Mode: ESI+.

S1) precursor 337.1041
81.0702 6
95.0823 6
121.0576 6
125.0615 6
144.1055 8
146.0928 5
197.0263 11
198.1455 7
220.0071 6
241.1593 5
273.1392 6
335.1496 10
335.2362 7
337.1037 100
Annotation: Ion formula probably C18H18NaO5+. It comes off at 324 s.

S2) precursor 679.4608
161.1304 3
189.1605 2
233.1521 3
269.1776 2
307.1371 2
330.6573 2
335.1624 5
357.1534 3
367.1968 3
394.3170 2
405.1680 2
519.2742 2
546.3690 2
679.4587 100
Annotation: Ion formula probably C33H68NaO12+. Another ion of the same compound would help confirm this. It comes off at 315 s.

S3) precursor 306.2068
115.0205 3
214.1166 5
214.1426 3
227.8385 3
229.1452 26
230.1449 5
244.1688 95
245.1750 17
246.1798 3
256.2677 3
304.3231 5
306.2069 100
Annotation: C18H28NO3+; most likely C18H27NO3 as [M+H]+. No structure assigned. This scan alone may not settle the call. It comes off at 337 s.
Candidates for C18H27NO3 [M+H]+, with the chance of each: Droxypropine, CCC(=O)C1(c2ccccc2)CCN(CCOCCO)CC1, p=31%; none of these, p=69%
Annotated peaks: 229.1452 = C15H19NO+•; 244.1688 = C16H22NO+ loss of C2H6O2; 306.2069 = C18H28NO3+ precursor

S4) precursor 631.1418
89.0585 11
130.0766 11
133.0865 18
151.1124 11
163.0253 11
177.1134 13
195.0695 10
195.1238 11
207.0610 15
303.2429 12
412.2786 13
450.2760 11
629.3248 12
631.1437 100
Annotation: Ion formula C31H28NaO13+; adduct and structure open. Another ion of the same compound would help confirm this. It comes off at 339 s.

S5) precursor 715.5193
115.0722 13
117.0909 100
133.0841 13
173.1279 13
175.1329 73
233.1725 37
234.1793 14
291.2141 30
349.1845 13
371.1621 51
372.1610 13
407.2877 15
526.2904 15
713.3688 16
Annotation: Ion formula probably C36H75O13+. It comes off at 333 s.
Candidates for C36H74O13 [M+H]+, with the chance of each: PPG (12), CC(O)COC(C)COC(C)COC(C)COC(C)COC(C)COC(C)COC(C)COC(C)COC(C)COC(C)COC(C)CO, p=30%; OCCCOCCCOCCCOCCCOCCCOCCCOCCCOCCCOCCCOCCCOCCCOCCCO, p=17%; COCCOCCCOCCCOCCCOCCCOCCCOCCCOCCCOCCCOCCCOCCCOCCCO, p=8%; COCCCOCCCOCC(CCOCCCOCCCO)(CCOCCCOCCCOCCCO)COCCCOCCCOC, p=4%; none of these, p=41%
Annotated peaks: 117.0909 = C6H13O2+; 175.1329 = C9H19O3+; 291.2141 = C15H31O5+; 349.1845 = C16H29O8+

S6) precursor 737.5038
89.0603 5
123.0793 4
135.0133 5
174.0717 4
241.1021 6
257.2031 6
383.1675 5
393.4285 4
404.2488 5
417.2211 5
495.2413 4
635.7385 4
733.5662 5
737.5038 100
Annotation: Ion formula probably C36H74NaO13+. Another ion of the same compound would help confirm this. It comes off at 331 s.

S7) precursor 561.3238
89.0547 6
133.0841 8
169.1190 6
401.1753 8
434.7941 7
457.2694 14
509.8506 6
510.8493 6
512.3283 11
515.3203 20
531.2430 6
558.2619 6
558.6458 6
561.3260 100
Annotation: Ion formula C26H50NaO11+; adduct and structure open. This scan alone may not settle the call. It comes off at 340 s.

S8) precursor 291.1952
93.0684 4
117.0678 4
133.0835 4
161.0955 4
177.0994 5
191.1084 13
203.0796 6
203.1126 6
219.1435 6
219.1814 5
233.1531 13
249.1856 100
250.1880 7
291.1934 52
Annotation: Ion formula C18H27O3+; adduct and structure open. This scan alone may not settle the call. It comes off at 338 s.
Candidates for C18H26O3 [M+H]+, with the chance of each: Octinoxate, CCCCC(CC)COC(=O)C=Cc1ccc(OC)cc1, p=23%; COc1cc(C)c(OC(C)=O)c2c1C(C)CCC2C(C)C, p=3%; none of these, p=74%
Annotated peaks: 161.0955 = C11H13O+; 233.1531 = C15H21O2+ loss of C3H6O; 249.1856 = C16H25O2+ loss of C2H2O; 291.1934 = C18H27O3+ precursor

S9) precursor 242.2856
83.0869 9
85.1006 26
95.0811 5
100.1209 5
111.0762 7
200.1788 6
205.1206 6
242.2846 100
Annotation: Ion formula probably C16H36N+. It comes off at 334 s.

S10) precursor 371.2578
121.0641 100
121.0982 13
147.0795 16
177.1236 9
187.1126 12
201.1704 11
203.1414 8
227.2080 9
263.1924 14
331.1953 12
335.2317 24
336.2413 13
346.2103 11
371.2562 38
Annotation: Ion formula probably C24H35O3+. It comes off at 338 s.
Annotated peaks: 121.0641 = C8H9O+; 147.0795 = C10H11O+; 187.1126 = C13H15O+; 203.1414 = C14H19O+; 371.2562 = C24H35O3+ precursor

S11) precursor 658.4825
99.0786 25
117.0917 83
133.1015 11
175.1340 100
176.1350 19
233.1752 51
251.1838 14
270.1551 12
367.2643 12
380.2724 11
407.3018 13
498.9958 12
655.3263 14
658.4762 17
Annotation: By mass alone: 133.1015 C10H13+, 117.0917 C6H13O2+. It comes off at 316 s.

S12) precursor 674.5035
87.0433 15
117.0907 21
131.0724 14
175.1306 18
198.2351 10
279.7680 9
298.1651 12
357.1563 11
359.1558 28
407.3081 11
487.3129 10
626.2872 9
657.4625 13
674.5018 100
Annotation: Ion formula C33H72NO12+; adduct and structure open. This scan alone may not settle the call. It comes off at 316 s.

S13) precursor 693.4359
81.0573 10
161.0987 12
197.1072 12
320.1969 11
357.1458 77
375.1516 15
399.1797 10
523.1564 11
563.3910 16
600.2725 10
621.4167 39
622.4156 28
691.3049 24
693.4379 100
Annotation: Ion formula probably C33H66NaO13+. Another ion of the same compound would help confirm this. It comes off at 317 s.

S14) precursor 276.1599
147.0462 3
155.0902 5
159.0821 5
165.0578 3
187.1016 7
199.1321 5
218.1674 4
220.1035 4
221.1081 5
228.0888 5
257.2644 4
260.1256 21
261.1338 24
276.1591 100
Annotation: Ion formula probably C16H22NO3+. It comes off at 338 s.

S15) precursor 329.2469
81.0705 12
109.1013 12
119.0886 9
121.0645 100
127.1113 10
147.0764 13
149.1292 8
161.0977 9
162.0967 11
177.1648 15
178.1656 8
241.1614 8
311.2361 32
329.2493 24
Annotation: C22H33O2+; most likely C22H32O2 as [M+H]+. No structure assigned. It comes off at 317 s.
Candidates for C22H32O2 [M+H]+, with the chance of each: CC(CO)C1CCC2C3CCC4=CC(=O)C=CC4(C)C3CCC12C, p=32%; CCC1(C)CC(O)C2(C)CCC3c4ccc(OC)cc4CCC3C12, p=9%; COc1ccc2c(c1)CCC1C2CCC2(CC(C)C)C(O)CCC12, p=7%; none of these, p=52%
Annotated peaks: 81.0705 = C6H9+; 109.1013 = C8H13+; 121.0645 = C8H9O+; 127.1113 = C8H15O+; 311.2361 = C22H31O+ loss of H2O; 329.2493 = C22H33O2+ precursor

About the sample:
Species: Homo sapiens
Acquired on: maXis
Study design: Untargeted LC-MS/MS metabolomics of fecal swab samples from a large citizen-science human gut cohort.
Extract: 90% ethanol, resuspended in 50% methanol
Material: feces
Clinical group: unhealthy (not otherwise specified)
Title: AmericanGut3K dataset
Tags: Fecal
